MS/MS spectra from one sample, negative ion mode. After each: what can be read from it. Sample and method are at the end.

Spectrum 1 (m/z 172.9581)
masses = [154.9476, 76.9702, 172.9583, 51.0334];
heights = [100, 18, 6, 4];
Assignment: Best ion formula, uncertain: C2H5O5S2-. A better scan would help confirm this. Elutes at 18.5 min. CE 77.
Fragment ions: m/z 76.9702 CHO2S- (CH4O3S lost) | m/z 154.9476 C2H3O4S2- (H2O lost) | m/z 172.9583 C2H5O5S2- precursor

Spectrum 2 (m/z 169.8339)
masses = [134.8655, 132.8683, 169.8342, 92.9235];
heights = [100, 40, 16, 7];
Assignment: Likely inorganic or metal-containing ion. A better scan would help confirm this. Elutes at 18.6 min. CE 77.

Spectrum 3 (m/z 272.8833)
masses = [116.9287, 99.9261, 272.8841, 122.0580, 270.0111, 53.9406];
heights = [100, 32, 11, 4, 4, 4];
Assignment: Likely inorganic or metal-containing ion. Elutes at 18.5 min. CE 77.

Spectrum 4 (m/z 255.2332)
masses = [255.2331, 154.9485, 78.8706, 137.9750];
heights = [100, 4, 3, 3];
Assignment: Ion formula C16H31O2-; adduct and structure open. Elutes at 18.6 min. CE 77.

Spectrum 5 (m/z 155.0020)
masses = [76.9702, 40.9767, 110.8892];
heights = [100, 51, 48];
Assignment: Best ion formula, uncertain: C3H7O5S-. Elutes at 18.5 min. CE 77.
Fragment ions: m/z 76.9702 CHO2S- (C2H6O3 lost)

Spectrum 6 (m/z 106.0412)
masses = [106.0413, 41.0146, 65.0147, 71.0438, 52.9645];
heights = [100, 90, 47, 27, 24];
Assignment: Likely formula C5H5N3 ([M-H]-, ion C5H4N3-). Elutes at 18.6 min. CE 77.
Fragment ions: m/z 65.0147 C3HN2- (C2H3N lost) | m/z 106.0413 C5H4N3- precursor

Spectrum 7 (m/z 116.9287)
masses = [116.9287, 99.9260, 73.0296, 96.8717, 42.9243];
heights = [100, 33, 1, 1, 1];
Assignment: Likely inorganic or metal-containing ion. Elutes at 18.5 min. CE 77.

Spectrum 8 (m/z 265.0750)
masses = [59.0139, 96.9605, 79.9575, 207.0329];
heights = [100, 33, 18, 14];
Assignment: Likely formula C10H18O6S ([M-H]-, ion C10H17O6S-). A better scan would help confirm this. Elutes at 18.6 min. CE 77.
Fragment ions: m/z 59.0139 C2H3O2- | m/z 96.9605 HO4S- | m/z 207.0329 C7H11O5S- (C3H6O lost)

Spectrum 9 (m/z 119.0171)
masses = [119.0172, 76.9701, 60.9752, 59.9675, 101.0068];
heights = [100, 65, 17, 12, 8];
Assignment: Best ion formula, uncertain: C4H7O2S-. Class: Sulfonyls. Elutes at 18.6 min. CE 77.
Fragment ions: m/z 60.9752 CHOS- (C3H6O lost) | m/z 76.9701 CHO2S- (C3H6 lost) | m/z 101.0068 C4H5OS- (H2O lost) | m/z 119.0172 C4H7O2S- precursor

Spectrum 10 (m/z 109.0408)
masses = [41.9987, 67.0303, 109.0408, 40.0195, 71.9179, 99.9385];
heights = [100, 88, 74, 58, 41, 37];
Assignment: Likely formula C5H6N2O ([M-H]-, ion C5H5N2O-). Elutes at 18.6 min. CE 77.
Fragment ions: m/z 40.0195 C2H2N- (C3H3NO lost) | m/z 41.9987 CNO- (C4H5N lost) | m/z 67.0303 C3H3N2- (C2H2O lost) | m/z 109.0408 C5H5N2O- precursor
Ranked candidates for C5H6N2O [M-H]-: 1-Acetylimidazole, CC(=O)n1ccnc1, p=0.27 | none of these, p=0.73

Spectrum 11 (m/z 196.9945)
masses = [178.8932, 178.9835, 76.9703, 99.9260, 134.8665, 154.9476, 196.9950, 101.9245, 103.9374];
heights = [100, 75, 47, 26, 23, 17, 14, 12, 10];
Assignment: Likely inorganic or metal-containing ion. The spectrum may be mixed. Elutes at 18.5 min. CE 77.

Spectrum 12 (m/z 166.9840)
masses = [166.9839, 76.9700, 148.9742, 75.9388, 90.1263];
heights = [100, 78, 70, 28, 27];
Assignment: Likely inorganic or metal-containing ion. Elutes at 18.5 min. CE 77.

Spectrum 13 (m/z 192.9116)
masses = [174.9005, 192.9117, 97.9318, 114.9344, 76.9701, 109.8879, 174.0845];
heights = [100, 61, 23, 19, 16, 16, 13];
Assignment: Likely inorganic or metal-containing ion. A better scan would help confirm this. Elutes at 18.6 min. CE 77.

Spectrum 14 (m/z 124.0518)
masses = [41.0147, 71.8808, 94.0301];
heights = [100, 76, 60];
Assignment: Ion formula C5H6N3O-; adduct and structure open. The spectrum may be mixed. Elutes at 18.6 min. CE 77.

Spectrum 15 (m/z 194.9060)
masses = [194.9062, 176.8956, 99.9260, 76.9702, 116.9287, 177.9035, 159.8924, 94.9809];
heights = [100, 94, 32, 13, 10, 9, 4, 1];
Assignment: Likely inorganic or metal-containing ion. Elutes at 18.5 min. CE 77.

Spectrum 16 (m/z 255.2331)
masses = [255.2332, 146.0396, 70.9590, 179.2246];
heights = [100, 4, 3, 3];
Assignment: Ion formula C16H31O2-; adduct and structure open. Elutes at 18.5 min. CE 77.

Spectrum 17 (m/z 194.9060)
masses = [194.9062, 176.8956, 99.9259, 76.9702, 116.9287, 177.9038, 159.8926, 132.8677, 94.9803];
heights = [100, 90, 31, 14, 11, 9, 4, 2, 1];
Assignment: Likely inorganic or metal-containing ion. Elutes at 18.6 min. CE 77.

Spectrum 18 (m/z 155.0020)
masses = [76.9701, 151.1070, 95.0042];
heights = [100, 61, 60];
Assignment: Best ion formula, uncertain: C3H7O5S-. Elutes at 18.6 min. CE 77.

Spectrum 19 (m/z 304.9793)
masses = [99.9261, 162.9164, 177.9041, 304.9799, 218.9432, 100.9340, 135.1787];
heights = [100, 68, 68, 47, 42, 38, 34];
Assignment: Likely inorganic or metal-containing ion. Elutes at 18.6 min. CE 77.

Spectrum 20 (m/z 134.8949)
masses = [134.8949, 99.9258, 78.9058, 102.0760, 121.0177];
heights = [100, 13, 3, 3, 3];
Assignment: Likely inorganic or metal-containing ion. Elutes at 18.6 min. CE 77.

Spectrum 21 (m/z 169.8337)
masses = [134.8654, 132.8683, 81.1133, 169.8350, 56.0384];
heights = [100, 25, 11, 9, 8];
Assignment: Likely inorganic or metal-containing ion. A better scan would help confirm this. Elutes at 18.5 min. CE 77.

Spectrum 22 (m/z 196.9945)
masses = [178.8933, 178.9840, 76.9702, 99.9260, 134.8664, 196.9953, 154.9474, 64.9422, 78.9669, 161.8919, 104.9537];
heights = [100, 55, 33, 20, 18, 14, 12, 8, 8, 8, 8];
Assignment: Likely inorganic or metal-containing ion. The spectrum may be mixed. Elutes at 18.6 min. CE 77.

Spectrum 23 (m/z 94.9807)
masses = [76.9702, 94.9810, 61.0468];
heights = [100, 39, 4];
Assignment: Likely formula CH4O3S ([M-H]-, ion CH3O3S-). A better scan would help confirm this. Elutes at 18.5 min. CE 77.
Fragment ions: m/z 76.9702 CHO2S- (H2O lost) | m/z 94.9810 CH3O3S- precursor
Ranked candidates for CH4O3S [M-H]-: Methanesulfonic acid, CS(=O)(=O)O, p=0.29 | C=S(=O)(O)O, p=0.05 | hydroxymethanesulfinic acid, O=S(O)CO, p=0.03 | none of these, p=0.63

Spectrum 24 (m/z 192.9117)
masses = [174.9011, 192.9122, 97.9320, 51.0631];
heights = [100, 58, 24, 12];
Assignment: Likely inorganic or metal-containing ion. Elutes at 18.6 min. CE 77.

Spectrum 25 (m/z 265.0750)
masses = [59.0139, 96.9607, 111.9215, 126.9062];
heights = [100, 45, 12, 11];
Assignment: Best ion formula, uncertain: C10H17O6S-. Elutes at 18.5 min. CE 77.
Fragment ions: m/z 59.0139 C2H3O2- | m/z 96.9607 HO4S-

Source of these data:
Species: Escherichia coli
Mass spectrometer: Thermo Orbitrap Exploris 240
Material: bacterial cell pellet
Treatment: untreated growth control
Strain: clinical isolate
Time: 0 h
Data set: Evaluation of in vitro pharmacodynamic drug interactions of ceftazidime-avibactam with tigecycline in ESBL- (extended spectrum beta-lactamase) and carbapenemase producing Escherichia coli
